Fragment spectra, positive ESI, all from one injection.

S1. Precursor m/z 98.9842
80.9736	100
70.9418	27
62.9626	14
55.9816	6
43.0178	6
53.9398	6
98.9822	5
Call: Reads as inorganic or metal-containing ion. Estimated probability 0.80.

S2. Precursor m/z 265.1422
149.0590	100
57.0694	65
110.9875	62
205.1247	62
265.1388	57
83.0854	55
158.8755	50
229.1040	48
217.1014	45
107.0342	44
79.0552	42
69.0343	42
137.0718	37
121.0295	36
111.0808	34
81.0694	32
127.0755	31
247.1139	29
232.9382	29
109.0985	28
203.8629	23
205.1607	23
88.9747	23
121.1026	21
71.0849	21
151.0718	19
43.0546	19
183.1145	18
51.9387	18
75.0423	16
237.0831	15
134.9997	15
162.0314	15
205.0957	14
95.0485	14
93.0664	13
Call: Low-mass fragments fit 127.0755 C7H11O2+, 111.0808 C7H11O+, 83.0854 C6H11+, 81.0694 C6H9+, 71.0849 C5H11+, 57.0694 C4H9+, 43.0546 C3H7+.

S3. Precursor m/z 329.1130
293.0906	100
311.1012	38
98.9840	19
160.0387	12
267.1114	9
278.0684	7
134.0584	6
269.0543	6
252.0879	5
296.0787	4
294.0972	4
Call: Likely formula C17H16N2O5 ([M+H]+, ion C17H17N2O5+). Estimated probability 0.81.
Annotated peaks: 160.0387 C9H6NO2+ | 267.1114 C16H15N2O2+ (loss of CH2O3) | 269.0543 C14H9N2O4+ (loss of C3H8O) | 293.0906 C17H13N2O3+ (loss of 2 H2O) | 311.1012 C17H15N2O4+ (loss of H2O)

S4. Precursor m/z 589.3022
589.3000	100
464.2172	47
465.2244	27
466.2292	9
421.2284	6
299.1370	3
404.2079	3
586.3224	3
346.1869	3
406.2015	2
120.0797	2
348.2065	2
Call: Likely formula C33H40N4O6 ([M+H]+, ion C33H41N4O6+). Class: Tetrapyrroles and derivatives. Estimated probability 0.81.
Annotated peaks: 120.0797 C8H10N+ | 299.1370 C17H19N2O3+ | 348.2065 C22H26N3O+ | 406.2015 C25H28NO4+ | 421.2284 C29H29N2O+ | 464.2172 C26H30N3O5+ | 589.3000 precursor
Ranked candidates for C33H40N4O6 [M+H]+: CC=C1C(=CC2=NC(=Cc3[nH]c(CC4NC(=O)C(CC)=C4C)c(C)c3CCC(=O)O)C(CCC(=O)O)=C2C)NC(=O)C1C (in silico): 0.13 | none of these: 0.87

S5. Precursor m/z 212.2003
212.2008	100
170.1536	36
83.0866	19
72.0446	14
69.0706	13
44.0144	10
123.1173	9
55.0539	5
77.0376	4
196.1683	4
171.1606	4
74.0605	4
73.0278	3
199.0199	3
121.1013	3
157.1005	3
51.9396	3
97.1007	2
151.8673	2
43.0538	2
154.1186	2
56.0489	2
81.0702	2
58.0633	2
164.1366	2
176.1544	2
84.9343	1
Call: Likely N-Ethyl-4-menthane-3-carboxamide, CCNC(=O)C1CC(C)CCC1C(C)C (C13H25NO, [M+H]+). Estimated probability 0.77.
Annotated peaks: 43.0538 C3H7+ | 55.0539 C4H7+ | 56.0489 C3H6N+ | 69.0706 C5H9+ | 72.0446 C3H6NO+ | 74.0605 C3H8NO+ | 77.0376 C6H5+ | 81.0702 C6H9+ | 97.1007 C7H13+ | 123.1173 C9H15+ (loss of C4H11NO) | 170.1536 C10H20NO+ (loss of C3H6) | 196.1683 C12H22NO+ (loss of CH4) | 212.2008 precursor
Ranked candidates for C13H25NO [M+H]+: N-Ethyl-4-menthane-3-carboxamide, CCNC(=O)C1CC(C)CCC1C(C)C: 0.77 | none of these: 0.23

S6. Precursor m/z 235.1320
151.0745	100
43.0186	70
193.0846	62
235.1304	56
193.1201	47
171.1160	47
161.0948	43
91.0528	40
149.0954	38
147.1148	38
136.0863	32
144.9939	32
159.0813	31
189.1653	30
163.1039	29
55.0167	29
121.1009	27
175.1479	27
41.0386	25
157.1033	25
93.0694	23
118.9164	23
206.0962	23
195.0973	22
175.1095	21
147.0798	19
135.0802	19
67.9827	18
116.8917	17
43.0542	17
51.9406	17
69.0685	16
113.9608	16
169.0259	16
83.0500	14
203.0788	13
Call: Neutral losses: C2H2O to 193.1201, C3H6 to 193.0846, C2H4O2 to 175.1095, CH2O2 + H2O to 171.1160. Low-mass fragments fit 171.1160 C13H15+, 135.0802 C9H11O+, 121.1009 C9H13+, 93.0694 C7H9+, 43.0542 C3H7+, 41.0386 C3H5+.

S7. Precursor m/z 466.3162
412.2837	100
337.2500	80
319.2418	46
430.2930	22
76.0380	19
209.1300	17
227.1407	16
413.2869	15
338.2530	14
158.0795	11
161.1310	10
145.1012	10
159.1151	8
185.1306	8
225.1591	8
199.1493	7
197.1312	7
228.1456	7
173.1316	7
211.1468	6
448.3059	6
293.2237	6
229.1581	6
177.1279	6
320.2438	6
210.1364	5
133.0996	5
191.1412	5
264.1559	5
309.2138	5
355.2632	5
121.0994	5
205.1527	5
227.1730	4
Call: Neutral losses: 2 H2O to 430.2930, 3 H2O to 412.2837. Low-mass fragments fit 173.1316 C13H17+, 145.1012 C11H13+.

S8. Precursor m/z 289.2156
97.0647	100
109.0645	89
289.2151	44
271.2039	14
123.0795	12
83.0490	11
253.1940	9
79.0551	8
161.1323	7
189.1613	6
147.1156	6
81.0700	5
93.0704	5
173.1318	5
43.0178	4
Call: Tentatively Testosterone, CC12CCC(=O)C=C1CCC1C2CCC2(C)C(O)CCC12 (C19H28O2, [M+H]+). Estimated probability 0.62.
Annotated peaks: 43.0178 C2H3O+ | 81.0700 C6H9+ | 83.0490 C5H7O+ | 93.0704 C7H9+ | 97.0647 C6H9O+ | 109.0645 C7H9O+ | 123.0795 C8H11O+ | 147.1156 C11H15+ | 161.1323 C12H17+ | 173.1318 C13H17+ | 253.1940 C19H25+ (loss of 2 H2O) | 271.2039 C19H27O+ (loss of H2O) | 289.2151 precursor
Ranked candidates for C19H28O2 [M+H]+: Testosterone, CC12CCC(=O)C=C1CCC1C2CCC2(C)C(O)CCC12: 0.62 | CC1CC2C(CCC3=CC(=O)CCC32C)C2CCC(O)C12: 0.04 | none of these: 0.34

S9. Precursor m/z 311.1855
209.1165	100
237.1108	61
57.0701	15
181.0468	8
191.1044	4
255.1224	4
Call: Likely formula C17H26O5 ([M+H]+, ion C17H27O5+). Estimated probability 0.80.
Annotated peaks: 57.0701 C4H9+ | 209.1165 C12H17O3+ | 237.1108 C13H17O4+ (loss of C4H10O) | 255.1224 C13H19O5+ (loss of C4H8)

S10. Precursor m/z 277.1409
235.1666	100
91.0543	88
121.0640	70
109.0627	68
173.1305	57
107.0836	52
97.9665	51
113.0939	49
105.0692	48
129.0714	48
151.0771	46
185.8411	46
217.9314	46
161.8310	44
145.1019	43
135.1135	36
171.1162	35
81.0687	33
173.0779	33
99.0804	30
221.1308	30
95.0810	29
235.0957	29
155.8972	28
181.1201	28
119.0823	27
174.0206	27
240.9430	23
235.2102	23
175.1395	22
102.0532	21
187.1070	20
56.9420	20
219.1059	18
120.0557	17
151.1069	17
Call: Ion formula probably C14H22NaO4+.

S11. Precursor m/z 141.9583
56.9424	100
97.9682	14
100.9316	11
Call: Reads as inorganic or metal-containing ion. Estimated probability 0.80.

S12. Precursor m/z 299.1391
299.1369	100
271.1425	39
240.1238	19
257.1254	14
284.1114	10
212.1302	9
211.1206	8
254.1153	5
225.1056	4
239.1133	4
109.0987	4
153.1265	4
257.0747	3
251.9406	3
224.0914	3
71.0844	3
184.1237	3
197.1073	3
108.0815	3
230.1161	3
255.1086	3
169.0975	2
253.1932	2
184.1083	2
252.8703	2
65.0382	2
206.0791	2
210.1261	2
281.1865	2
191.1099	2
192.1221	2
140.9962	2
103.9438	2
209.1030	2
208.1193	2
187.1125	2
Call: Ion formula probably C17H19N2O3+. This spectrum alone may not be enough to confirm it.

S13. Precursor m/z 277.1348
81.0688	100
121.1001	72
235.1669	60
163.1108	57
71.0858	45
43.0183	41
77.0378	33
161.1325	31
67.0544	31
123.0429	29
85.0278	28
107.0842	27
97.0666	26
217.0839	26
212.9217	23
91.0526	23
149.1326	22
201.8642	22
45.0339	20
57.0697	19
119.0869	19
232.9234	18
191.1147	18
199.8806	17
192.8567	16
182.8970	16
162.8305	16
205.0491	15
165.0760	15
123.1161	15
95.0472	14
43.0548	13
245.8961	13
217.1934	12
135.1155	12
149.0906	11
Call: Low-mass fragments fit 161.1325 C12H17+, 149.1326 C11H17+, 123.1161 C9H15+, 77.0378 C6H5+, 71.0858 C5H11+, 67.0544 C5H7+, 57.0697 C4H9+, 45.0339 C2H5O+, 43.0548 C3H7+, 43.0183 C2H3O+.

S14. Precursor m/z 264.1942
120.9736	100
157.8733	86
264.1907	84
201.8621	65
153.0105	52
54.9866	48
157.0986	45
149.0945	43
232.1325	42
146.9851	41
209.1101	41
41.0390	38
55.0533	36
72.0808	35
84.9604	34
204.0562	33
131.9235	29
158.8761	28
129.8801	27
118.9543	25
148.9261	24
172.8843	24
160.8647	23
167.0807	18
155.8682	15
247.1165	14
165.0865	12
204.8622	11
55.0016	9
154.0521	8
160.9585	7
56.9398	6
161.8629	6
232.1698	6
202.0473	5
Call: Low-mass fragments fit 72.0808 C4H10N+, 55.0533 C4H7+, 41.0390 C3H5+.

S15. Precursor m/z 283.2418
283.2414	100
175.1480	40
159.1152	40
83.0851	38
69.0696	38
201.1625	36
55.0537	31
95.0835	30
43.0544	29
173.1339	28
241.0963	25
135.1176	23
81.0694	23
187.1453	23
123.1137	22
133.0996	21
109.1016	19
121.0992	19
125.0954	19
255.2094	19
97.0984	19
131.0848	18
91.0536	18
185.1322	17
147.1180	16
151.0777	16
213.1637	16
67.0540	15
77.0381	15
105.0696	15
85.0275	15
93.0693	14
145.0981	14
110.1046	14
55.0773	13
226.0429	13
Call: Ion formula probably C21H31+.

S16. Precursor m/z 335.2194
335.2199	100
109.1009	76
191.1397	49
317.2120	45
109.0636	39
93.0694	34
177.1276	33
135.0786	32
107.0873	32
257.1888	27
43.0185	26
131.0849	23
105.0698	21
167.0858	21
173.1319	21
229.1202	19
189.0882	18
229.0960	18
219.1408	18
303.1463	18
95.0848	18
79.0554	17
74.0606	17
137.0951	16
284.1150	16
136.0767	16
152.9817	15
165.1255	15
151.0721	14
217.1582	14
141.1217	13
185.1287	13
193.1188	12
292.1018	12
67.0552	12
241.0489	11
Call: Ion formula probably C18H32NaO4+. Estimated probability 0.55.
Annotated peaks: 43.0185 C2H3O+ | 93.0694 C7H9+ | 95.0848 C7H11+ | 105.0698 C8H9+ | 109.0636 C7H9O+ | 109.1009 C8H13+ | 131.0849 C10H11+ | 135.0786 C7H12NaO+ | 137.0951 C9H13O+ | 151.0721 C7H12NaO2+ | 165.1255 C9H18NaO+ | 173.1319 C13H17+ | 177.1276 C12H17O+ | 189.0882 C10H14NaO2+ | 191.1397 C11H20NaO+ | 193.1188 C10H18NaO2+ | 217.1582 C15H21O+ | 257.1888 C18H25O+ (loss of H7NaO3) | 335.2199 precursor

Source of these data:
Species: Homo sapiens
Mass spectrometer: 6545 Q-TOF LC/MS
Project: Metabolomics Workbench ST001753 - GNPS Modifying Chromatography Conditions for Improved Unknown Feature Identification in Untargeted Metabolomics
